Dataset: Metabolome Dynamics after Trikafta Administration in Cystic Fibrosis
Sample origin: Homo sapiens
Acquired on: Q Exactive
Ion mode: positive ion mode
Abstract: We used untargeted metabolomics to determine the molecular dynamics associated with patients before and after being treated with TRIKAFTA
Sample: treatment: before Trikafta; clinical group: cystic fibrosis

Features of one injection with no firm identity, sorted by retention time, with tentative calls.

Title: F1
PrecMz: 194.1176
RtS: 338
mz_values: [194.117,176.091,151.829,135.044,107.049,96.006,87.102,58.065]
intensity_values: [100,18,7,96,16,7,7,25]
annotation: ["C11H16NO2+ (precursor)",null,null,"C8H7O2+ loss of C3H9N","C7H7O+ loss of C4H9NO",null,null,"C3H8N+"]
Tentatively (4-carboxyphenyl)methyl-trimethylazanium, C[N+](C)(C)Cc1ccc(C(=O)O)cc1 (C11H16NO2, [M]+).
Chance of each structure for C11H16NO2 [M]+: (4-carboxyphenyl)methyl-trimethylazanium, C[N+](C)(C)Cc1ccc(C(=O)O)cc1: 0.56; (3-carboxyphenyl)methyl-trimethylazanium, C[N+](C)(C)Cc1cccc(C(=O)O)c1: 0.06; not listed: 0.38

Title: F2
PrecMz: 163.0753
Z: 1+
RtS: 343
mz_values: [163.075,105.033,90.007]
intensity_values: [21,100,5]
annotation: ["C10H11O2+ (precursor)","C7H5O+ loss of C3H6O",null]
C10H11O2+; most likely C10H10O2 as [M+H]+. No structure assigned.
Chance of each structure for C10H10O2 [M+H]+: Allyl benzoate, C=CCOC(=O)c1ccccc1: 0.31; Benzoylacetone, CC(=O)CC(=O)c1ccccc1: 0.08; 1-(7-methoxycyclohepta-1,3,4,6-tetraen-1-yl)ethanone, COC1=CC=C=CC=C1C(C)=O: 0.07; not listed: 0.54

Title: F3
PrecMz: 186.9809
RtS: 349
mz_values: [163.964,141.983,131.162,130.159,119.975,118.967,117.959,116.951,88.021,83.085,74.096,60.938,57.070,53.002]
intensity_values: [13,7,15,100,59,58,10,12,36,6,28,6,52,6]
Likely inorganic or metal-containing ion. A better scan would help confirm this.

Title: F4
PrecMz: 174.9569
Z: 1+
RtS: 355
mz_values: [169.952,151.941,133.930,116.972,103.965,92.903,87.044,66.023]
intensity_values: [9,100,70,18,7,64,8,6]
Likely inorganic or metal-containing ion.

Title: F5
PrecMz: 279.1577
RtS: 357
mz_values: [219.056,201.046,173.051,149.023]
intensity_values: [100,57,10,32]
The ion is C16H23O4+.

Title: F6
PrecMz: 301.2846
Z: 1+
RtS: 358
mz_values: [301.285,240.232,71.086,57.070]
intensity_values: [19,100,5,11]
annotation: ["C17H37N2O2+ (precursor)","C15H30NO+ loss of C2H7NO","C5H11+","C4H9+"]
[M+H]+ of C17H36N2O2; probably lauramidopropyl dimethylamine oxide, CCCCCCCCCCCC(=O)NCCC[N+](C)(C)[O-] or a near isomer. Likely class: Fatty Acyls.
Chance of each structure for C17H36N2O2 [M+H]+: lauramidopropyl dimethylamine oxide, CCCCCCCCCCCC(=O)NCCC[N+](C)(C)[O-]: 0.77; not listed: 0.23

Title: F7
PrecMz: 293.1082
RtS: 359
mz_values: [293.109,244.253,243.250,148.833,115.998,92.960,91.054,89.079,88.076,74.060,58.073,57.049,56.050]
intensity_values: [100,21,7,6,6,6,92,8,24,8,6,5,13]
Tentative composition C19H18OP+. A better scan would help confirm this.

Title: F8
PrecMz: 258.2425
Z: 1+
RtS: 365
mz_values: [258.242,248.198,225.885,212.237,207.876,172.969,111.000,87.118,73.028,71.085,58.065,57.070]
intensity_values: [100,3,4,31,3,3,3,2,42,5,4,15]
annotation: ["C15H32NO2+ (precursor)",null,null,"C14H30N+ loss of CH2O2",null,null,null,null,"C3H5O2+","C5H11+","C3H8N+","C4H9+"]
C15H32NO2+; most likely C15H31NO2 as [M+H]+. No structure assigned.

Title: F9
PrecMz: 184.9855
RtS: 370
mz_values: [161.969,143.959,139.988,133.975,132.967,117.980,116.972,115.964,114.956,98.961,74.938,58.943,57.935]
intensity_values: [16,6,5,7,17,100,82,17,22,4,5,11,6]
Likely inorganic or metal-containing ion.

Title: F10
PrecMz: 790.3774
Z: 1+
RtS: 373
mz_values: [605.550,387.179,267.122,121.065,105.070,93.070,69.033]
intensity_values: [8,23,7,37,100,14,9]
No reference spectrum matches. No confident formula. Low-mass fragments fit 105.070 C8H9+, 93.070 C7H9+.

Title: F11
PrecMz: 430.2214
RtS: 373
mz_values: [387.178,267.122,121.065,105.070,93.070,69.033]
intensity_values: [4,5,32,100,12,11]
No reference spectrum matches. Formula candidates: C24H32NO6+ (score 0.43, explains 82%). Low-mass fragments fit 105.070 C8H9+, 93.070 C7H9+.

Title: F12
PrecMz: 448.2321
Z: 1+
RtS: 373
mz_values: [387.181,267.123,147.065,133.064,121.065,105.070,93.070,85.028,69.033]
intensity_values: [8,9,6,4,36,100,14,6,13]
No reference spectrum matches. Formula candidates: C24H34NO7+ (score 0.77, explains 89%). Assuming C24H34NO7+: fragment formulas: 387.181 C22H27O6+, 267.123 C14H19O5+, 147.065 C6H11O4+, 133.064 C9H9O+, 121.065 C8H9O+, 105.070 C8H9+, 93.070 C7H9+, 85.028 C4H5O2+, 69.033 C4H5O+.

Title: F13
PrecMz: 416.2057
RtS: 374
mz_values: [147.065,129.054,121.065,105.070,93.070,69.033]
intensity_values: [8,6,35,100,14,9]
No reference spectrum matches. Formula candidates: C23H30NO6+ (score 0.66, explains 79%). Assuming C23H30NO6+: main product ions: 147.065 C6H11O4+, 129.054 C6H9O3+, 121.065 C8H9O+, 105.070 C8H9+, 93.070 C7H9+, 69.033 C4H5O+.

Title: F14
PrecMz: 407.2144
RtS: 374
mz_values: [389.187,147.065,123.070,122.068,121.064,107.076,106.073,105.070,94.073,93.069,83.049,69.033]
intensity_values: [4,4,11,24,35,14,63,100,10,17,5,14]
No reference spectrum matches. No confident formula. Low-mass fragments fit 105.070 C8H9+, 93.069 C7H9+, 69.033 C4H5O+.

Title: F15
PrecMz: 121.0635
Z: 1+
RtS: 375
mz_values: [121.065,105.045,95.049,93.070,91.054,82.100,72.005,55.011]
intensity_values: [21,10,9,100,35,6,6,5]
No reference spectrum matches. No confident formula. Low-mass fragments fit 93.070 C7H9+, 91.054 C7H7+. Commonly read as 91.054 (benzyl or tropylium), though other structures fit.

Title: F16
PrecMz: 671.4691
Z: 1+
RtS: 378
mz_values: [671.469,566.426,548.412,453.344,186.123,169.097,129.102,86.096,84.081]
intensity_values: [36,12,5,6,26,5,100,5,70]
annotation: ["C33H63N6O8+ (precursor)","C30H56N5O5+","C29H58NO8+",null,"C8H16N3O2+","C8H13N2O2+","C6H13N2O+","C5H12N+","C5H10N+"]
C33H63N6O8+; most likely C33H62N6O8 as [M+H]+. No structure assigned.

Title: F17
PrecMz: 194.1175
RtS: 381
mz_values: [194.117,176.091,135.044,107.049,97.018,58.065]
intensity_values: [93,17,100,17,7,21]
annotation: ["C11H16NO2+ (precursor)",null,"C8H7O2+ loss of C3H9N","C7H7O+ loss of C4H9NO",null,"C3H8N+"]
Tentatively (4-carboxyphenyl)methyl-trimethylazanium, C[N+](C)(C)Cc1ccc(C(=O)O)cc1 (C11H16NO2, [M]+).
Chance of each structure for C11H16NO2 [M]+: (4-carboxyphenyl)methyl-trimethylazanium, C[N+](C)(C)Cc1ccc(C(=O)O)cc1: 0.57; (3-carboxyphenyl)methyl-trimethylazanium, C[N+](C)(C)Cc1cccc(C(=O)O)c1: 0.06; not listed: 0.37

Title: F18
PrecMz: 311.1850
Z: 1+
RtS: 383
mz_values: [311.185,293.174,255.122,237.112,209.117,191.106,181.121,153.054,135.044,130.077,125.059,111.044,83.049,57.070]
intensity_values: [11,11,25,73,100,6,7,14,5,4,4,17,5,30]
annotation: ["C17H27O5+ (precursor)","C17H25O4+ loss of H2O","C13H19O5+ loss of C4H8","C13H17O4+ loss of C4H10O","C12H17O3+","C12H15O2+","C11H17O2+","C8H9O3+","C8H7O2+",null,"C7H9O2+","C6H7O2+","C5H7O+","C4H9+"]
C17H27O5+; most likely C17H26O5 as [M+H]+. No structure assigned.

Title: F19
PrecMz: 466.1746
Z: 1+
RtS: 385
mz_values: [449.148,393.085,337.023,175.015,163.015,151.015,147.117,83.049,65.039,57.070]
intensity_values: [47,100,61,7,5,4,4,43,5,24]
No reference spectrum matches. No confident formula. Losses from the precursor: NH3 to 449.148. Low-mass fragments fit 65.039 C5H5+, 57.070 C4H9+.

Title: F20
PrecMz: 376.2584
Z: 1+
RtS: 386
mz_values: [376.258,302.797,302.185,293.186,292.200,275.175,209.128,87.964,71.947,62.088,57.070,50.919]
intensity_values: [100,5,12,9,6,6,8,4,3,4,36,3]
annotation: ["C21H34N3O3+ (precursor)",null,"C17H24N3O2+ loss of C4H10O","C16H25N2O3+ loss of C5H9N","C16H26N3O2+ from *Nc1cc(NC(=O)C(C)(C)C)cc(NC(=O)C(C)(C)C)c1","C16H23N2O2+ from *c1cc(NC(=O)C(C)(C)C)cc(NC(=O)C(C)(C)C)c1","C11H17N2O2+",null,null,null,"C4H9+ from *C(C)(C)C",null]
[M+H]+ of C21H33N3O3, probably CC(C)(C)C(=O)Nc1cc(NC(=O)C(C)(C)C)cc(NC(=O)C(C)(C)C)c1.
Chance of each structure for C21H33N3O3 [M+H]+: CC(C)(C)C(=O)Nc1cc(NC(=O)C(C)(C)C)cc(NC(=O)C(C)(C)C)c1: 0.72; not listed: 0.28

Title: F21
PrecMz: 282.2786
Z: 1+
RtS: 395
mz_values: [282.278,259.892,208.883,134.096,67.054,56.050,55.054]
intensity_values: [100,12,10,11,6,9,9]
Tentative composition C18H36NO+.

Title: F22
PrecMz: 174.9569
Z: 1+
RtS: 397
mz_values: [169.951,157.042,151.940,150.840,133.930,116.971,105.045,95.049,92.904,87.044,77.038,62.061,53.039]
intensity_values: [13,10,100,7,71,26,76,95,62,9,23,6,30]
Likely inorganic or metal-containing ion. A better scan would help confirm this.

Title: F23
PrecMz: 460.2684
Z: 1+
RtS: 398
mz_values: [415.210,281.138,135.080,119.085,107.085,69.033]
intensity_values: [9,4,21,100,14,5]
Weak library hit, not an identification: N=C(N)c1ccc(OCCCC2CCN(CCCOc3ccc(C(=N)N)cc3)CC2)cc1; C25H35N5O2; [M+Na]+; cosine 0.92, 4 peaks. Formula candidates: C26H38NO6+ (score 0.74, explains 100%). Assuming C26H38NO6+: assigned ions: 415.210 C24H31O6+, 281.138 C15H21O5+, 135.080 C9H11O+, 119.085 C9H11+, 107.085 C8H11+, 69.033 C4H5O+.

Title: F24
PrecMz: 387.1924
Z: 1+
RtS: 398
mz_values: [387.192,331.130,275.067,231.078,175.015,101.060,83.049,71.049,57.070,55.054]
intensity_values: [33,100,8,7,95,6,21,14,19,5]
annotation: ["C21H27N2O5+ (precursor)","C17H19N2O5+ loss of C4H8","C13H11N2O5+",null,null,"C5H9O2+","C5H7O+","C4H7O+","C4H9+","C4H7+"]
Tentative composition C21H27N2O5+.

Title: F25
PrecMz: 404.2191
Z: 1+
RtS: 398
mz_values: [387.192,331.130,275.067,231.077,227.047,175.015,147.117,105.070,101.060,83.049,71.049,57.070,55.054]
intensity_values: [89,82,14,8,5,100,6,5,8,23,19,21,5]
Likely metal adduct ion.

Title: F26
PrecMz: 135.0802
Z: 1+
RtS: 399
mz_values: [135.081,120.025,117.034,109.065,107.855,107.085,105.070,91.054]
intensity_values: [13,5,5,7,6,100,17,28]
annotation: ["C9H11O+ (precursor)",null,null,"C7H9O+ loss of C2H2",null,"C8H11+ loss of CO","C8H9+ loss of CH2O","C7H7+ loss of C2H4O"]
C9H11O+; most likely C9H10O as [M+H]+. No structure assigned.
Chance of each structure for C9H10O [M+H]+: 3,4-Dimethylbenzaldehyde, Cc1ccc(C=O)cc1C: 0.15; 2,4-Dimethylbenzaldehyde, Cc1ccc(C=O)c(C)c1: 0.07; 3,5-Dimethylbenzaldehyde, Cc1cc(C)cc(C=O)c1: 0.04; not listed: 0.74

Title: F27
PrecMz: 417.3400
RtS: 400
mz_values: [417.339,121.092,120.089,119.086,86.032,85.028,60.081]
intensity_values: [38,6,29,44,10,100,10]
Tentatively the lipid CAR 16:0;O (C23H45NO5, [M+H]+). The selected precursor is its M+1 isotope peak.

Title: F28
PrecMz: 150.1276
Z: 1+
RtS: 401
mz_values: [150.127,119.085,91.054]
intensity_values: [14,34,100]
annotation: ["C10H16N+ (precursor)","C9H11+ loss of CH5N","C7H7+ loss of C3H9N"]
The ion is C10H16N+.

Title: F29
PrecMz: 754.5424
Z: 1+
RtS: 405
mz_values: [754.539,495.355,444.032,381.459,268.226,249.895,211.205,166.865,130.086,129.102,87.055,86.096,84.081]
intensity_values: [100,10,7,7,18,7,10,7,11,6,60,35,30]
annotation: ["C38H72N7O8+ (precursor)","C26H47N4O5+",null,null,"C16H30NO2+",null,"C14H27O+",null,"C6H12NO2+","C6H13N2O+","C3H7N2O+","C5H12N+","C5H10N+"]
C38H72N7O8+; most likely C38H71N7O8 as [M+H]+. No structure assigned.
